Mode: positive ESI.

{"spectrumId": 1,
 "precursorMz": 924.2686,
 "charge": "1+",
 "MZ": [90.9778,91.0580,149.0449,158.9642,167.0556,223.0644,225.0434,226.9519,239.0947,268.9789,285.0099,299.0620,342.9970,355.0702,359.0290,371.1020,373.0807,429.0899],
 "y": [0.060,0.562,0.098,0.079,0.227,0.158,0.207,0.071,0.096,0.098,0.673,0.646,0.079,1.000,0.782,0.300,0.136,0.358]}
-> Reads as siloxane background ion. RT = 12.5 min

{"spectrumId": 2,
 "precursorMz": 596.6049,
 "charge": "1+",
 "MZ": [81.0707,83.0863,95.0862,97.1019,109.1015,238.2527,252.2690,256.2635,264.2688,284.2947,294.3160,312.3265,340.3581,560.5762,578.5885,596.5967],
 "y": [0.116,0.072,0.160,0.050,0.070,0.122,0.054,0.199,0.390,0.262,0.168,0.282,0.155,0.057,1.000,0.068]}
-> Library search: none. No formula scored well. Small ions: 95.0862 C7H11+, 83.0863 C6H11+, 81.0707 C6H9+. RT = 13.0 min

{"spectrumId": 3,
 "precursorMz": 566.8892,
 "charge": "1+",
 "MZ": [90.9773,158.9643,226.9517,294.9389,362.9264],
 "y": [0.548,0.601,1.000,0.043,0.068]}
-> Reads as inorganic or metal-containing ion. RT = 12.7 min

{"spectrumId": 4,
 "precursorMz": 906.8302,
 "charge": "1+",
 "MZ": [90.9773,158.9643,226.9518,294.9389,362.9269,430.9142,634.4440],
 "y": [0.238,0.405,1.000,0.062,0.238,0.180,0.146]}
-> Probably not a sample metabolite as such: salt cluster ion, C13H13O26Na14+. This scan alone may not settle the call. RT = 12.5 min

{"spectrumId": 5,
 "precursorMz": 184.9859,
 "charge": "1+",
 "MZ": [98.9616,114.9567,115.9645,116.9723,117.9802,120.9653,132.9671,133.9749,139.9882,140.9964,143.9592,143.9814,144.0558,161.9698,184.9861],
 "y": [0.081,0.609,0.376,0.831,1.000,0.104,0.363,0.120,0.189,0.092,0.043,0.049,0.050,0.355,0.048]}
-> Reads as inorganic or metal-containing ion. RT = 12.5 min

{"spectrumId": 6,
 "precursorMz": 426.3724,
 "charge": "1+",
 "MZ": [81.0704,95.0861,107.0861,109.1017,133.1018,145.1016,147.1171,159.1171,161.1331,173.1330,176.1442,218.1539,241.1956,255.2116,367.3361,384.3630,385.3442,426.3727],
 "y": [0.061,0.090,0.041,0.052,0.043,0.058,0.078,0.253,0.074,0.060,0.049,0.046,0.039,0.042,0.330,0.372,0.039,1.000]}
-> Best ion formula, uncertain: C29H48NO+. Likely class: Steroids and steroid derivatives. RT = 12.6 min.
Ranked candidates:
  CC(=O)NC1CCC2(C)C(=CC=C3C2CCC2(C)C3CCC2C(C)CCCC(C)C)C1 as [M+H]+, p=7%
  CC(=O)NC1CC2C3CCC(C(C)CCCC(C)C)C3(C)CCC2C2(C)CCC(O)CC12O as [M+H-2H2O]+, p=4%
  none of these, p=89%

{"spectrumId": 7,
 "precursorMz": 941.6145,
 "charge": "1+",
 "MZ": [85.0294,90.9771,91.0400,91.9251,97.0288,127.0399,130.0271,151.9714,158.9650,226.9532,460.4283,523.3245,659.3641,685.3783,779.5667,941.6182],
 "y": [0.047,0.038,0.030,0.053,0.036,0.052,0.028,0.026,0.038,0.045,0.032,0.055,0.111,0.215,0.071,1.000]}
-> Best ion formula, uncertain: C49H90NaO15+. RT = 12.5 min

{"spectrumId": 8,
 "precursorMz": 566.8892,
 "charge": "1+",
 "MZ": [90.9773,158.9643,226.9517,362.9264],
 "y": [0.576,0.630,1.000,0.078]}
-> Reads as inorganic or metal-containing ion. RT = 12.9 min

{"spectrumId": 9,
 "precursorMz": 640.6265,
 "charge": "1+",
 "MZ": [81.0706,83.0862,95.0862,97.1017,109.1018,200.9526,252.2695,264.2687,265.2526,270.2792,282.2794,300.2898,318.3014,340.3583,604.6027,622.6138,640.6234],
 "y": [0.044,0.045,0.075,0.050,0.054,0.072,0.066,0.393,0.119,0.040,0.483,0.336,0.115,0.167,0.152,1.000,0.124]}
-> Probably Cer 40:0;O3, C40H81NO4, as [M+H]+. RT = 13.0 min

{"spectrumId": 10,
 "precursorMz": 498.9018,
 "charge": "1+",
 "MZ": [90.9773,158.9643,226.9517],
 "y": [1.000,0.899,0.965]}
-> Probably not a sample metabolite as such: salt cluster ion, C7H3O10F6Na6+. RT = 12.9 min

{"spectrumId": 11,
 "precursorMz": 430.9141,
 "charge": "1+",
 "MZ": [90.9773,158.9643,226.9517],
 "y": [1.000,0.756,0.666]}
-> Probably not a sample metabolite as such: salt cluster ion, C6H6O12Na7+. RT = 13.0 min

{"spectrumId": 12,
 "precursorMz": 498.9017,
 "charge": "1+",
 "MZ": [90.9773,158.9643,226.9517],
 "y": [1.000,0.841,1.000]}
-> Probably not a sample metabolite as such: salt cluster ion, C7H3O10F6Na6+. RT = 13.0 min

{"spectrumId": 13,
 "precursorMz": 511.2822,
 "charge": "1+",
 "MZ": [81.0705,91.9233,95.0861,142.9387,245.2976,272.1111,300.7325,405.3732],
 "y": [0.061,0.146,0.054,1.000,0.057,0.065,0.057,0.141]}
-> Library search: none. No formula scored well. Small ions: 95.0861 C7H11+, 81.0705 C6H9+. RT = 12.9 min

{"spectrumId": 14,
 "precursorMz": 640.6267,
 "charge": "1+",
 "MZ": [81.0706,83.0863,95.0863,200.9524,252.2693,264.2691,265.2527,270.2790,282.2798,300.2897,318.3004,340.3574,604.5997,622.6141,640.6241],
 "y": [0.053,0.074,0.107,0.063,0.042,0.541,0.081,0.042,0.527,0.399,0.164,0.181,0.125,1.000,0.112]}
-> Probably Cer 40:0;O3, C40H81NO4, as [M+H]+. RT = 12.8 min

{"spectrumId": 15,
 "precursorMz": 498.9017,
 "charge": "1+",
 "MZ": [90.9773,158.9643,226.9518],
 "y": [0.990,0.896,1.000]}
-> Probably not a sample metabolite as such: salt cluster ion, C7H3O10F6Na6+. RT = 12.6 min

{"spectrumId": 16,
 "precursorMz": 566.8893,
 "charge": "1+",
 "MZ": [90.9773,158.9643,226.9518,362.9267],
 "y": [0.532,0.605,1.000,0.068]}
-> Reads as inorganic or metal-containing ion. RT = 13.0 min

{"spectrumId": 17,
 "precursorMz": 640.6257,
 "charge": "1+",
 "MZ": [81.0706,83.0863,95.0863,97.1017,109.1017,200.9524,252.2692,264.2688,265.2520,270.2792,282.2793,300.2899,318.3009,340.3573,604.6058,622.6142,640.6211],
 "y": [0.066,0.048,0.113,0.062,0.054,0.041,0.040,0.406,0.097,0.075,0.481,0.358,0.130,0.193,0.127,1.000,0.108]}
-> Probably Cer 40:0;O3, C40H81NO4, as [M+H]+. RT = 12.7 min

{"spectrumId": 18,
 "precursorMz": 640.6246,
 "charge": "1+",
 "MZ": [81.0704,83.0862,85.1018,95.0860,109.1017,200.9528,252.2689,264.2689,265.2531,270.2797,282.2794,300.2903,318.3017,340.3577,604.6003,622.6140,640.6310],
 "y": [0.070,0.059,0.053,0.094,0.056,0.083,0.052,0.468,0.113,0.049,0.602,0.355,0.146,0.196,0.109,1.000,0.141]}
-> Probably Cer 40:0;O3, C40H81NO4, as [M+H]+. RT = 12.9 min

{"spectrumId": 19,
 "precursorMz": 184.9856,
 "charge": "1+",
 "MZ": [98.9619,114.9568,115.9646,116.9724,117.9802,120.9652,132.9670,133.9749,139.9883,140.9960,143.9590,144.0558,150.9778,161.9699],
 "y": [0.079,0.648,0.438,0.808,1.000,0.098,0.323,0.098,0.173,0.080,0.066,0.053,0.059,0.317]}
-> Reads as inorganic or metal-containing ion. RT = 12.9 min

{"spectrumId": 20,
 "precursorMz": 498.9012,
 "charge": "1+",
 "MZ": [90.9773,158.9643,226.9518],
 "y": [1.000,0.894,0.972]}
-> Probably not a sample metabolite as such: salt cluster ion, C7H3O10F6Na6+. RT = 12.7 min

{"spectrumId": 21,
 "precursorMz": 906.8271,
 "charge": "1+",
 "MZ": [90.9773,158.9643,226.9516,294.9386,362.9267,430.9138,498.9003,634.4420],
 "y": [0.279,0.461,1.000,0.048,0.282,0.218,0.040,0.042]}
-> Probably not a sample metabolite as such: salt cluster ion, C13H13O26Na14+. This scan alone may not settle the call. RT = 13.0 min

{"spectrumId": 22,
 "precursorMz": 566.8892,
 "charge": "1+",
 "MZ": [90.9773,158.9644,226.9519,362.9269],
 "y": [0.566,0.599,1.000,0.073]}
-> Reads as inorganic or metal-containing ion. RT = 12.5 min

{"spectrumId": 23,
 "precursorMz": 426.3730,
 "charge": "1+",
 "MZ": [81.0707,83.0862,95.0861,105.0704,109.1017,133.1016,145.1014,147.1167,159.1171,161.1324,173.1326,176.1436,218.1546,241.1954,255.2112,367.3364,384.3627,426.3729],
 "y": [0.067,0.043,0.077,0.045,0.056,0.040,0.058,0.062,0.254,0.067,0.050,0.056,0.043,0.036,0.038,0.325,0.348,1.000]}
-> Best ion formula, uncertain: C29H48NO+. RT = 12.8 min.
Ranked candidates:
  CC(=O)NC1CCC2(C)C(=CC=C3C2CCC2(C)C3CCC2C(C)CCCC(C)C)C1 as [M+H]+, p=7%
  CC(=O)NC1CC2C3CCC(C(C)CCCC(C)C)C3(C)CCC2C2(C)CCC(O)CC12O as [M+H-2H2O]+, p=4%
  none of these, p=89%

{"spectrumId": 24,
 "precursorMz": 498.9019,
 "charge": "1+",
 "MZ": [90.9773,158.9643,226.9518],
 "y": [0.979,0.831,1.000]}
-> Probably not a sample metabolite as such: salt cluster ion, C7H3O10F6Na6+. RT = 13.1 min

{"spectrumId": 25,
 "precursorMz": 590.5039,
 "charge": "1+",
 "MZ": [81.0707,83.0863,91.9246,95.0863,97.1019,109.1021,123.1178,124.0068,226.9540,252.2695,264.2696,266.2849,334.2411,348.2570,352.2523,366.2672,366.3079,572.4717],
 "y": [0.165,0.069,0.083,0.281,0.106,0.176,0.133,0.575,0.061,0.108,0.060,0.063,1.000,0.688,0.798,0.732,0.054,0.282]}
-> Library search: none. No formula scored well. Small ions: 109.1021 C8H13+, 95.0863 C7H11+, 81.0707 C6H9+. RT = 12.5 min

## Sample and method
Source: Mus musculus
Instrument: Q Exactive
Sample metadata: health: healthy; material: feces; extract: methanol-water (4:1); treatment: normal chow diet (control); time: day 96; method: C18 reverse phase, positive ESI, Q Exactive
Dataset: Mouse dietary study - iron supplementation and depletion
